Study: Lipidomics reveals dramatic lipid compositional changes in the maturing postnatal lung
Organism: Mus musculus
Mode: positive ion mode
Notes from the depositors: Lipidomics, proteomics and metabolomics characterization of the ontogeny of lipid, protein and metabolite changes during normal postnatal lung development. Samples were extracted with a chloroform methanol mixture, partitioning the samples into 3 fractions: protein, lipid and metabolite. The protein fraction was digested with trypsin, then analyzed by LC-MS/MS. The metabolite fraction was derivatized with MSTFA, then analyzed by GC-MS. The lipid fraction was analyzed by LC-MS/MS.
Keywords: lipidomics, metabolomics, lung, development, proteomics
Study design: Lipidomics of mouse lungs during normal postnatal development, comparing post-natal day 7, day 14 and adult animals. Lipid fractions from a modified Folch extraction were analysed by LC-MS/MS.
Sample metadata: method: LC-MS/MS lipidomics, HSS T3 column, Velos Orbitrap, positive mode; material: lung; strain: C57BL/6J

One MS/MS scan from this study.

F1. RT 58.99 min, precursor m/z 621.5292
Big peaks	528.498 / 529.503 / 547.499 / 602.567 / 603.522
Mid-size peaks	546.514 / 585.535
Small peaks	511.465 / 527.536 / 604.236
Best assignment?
Likely inorganic or metal-containing ion.
